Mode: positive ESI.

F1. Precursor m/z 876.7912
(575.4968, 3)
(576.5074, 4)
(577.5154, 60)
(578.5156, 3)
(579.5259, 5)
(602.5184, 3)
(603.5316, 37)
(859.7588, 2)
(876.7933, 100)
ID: Ion formula probably C55H104NO6+. Observed at 12.6 min.

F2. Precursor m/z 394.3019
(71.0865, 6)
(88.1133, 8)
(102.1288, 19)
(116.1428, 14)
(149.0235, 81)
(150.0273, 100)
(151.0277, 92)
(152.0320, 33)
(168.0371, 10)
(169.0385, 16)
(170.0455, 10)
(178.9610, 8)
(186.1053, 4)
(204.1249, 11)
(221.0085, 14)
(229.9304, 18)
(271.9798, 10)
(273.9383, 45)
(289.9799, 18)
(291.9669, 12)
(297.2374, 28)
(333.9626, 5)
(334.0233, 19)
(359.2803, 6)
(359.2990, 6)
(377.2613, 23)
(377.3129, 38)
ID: Fragments with one fitting formula: 116.1428 C7H18N+, 102.1288 C6H16N+, 88.1133 C5H14N+, 71.0865 C5H11+. Observed at 13.2 min.

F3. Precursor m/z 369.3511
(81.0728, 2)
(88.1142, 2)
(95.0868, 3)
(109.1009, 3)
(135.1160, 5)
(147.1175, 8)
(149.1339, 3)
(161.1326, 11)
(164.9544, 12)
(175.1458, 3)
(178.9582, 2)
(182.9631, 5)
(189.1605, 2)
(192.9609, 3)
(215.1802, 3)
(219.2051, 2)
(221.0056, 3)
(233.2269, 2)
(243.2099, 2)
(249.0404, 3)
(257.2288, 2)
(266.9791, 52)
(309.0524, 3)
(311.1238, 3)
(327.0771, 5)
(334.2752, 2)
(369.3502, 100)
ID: Fragments with one fitting formula: 161.1326 C12H17+, 149.1339 C11H17+, 147.1175 C11H15+, 95.0868 C7H11+. Observed at 13.7 min.

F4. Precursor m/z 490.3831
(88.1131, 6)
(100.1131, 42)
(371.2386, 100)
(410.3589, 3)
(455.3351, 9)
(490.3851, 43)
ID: Fragments with one fitting formula: 100.1131 C6H14N+, 88.1131 C5H14N+. Observed at 13.9 min.

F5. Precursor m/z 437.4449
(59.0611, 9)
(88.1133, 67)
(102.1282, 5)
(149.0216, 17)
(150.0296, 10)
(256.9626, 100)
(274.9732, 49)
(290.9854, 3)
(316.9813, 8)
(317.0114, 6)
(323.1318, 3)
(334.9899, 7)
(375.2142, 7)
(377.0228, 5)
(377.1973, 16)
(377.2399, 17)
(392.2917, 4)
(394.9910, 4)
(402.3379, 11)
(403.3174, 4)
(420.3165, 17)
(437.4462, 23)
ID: Fragments with one fitting formula: 102.1282 C6H16N+, 88.1133 C5H14N+, 59.0611 C2H7N2+. Observed at 15.0 min.

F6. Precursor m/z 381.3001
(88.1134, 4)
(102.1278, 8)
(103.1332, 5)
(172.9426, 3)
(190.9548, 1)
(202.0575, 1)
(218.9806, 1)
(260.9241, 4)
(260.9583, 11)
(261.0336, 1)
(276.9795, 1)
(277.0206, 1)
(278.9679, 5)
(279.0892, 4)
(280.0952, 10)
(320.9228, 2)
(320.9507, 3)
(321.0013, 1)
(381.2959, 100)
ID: Fragments with one fitting formula: 102.1278 C6H16N+, 88.1134 C5H14N+. Observed at 16.2 min.

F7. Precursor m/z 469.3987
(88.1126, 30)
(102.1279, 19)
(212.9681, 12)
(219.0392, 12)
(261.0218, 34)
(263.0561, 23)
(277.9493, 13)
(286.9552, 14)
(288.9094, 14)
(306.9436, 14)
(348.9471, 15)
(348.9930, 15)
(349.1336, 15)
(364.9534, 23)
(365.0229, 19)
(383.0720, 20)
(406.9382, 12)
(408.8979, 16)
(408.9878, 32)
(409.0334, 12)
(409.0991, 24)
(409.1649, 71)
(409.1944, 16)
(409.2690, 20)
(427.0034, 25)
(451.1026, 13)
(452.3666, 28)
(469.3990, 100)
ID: Fragments with one fitting formula: 102.1279 C6H16N+, 88.1126 C5H14N+. Observed at 17.6 min.

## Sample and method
Sample origin: Homo sapiens
Study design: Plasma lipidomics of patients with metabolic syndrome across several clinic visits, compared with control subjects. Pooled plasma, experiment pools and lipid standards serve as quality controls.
Clinical group: control
Material: plasma
Study: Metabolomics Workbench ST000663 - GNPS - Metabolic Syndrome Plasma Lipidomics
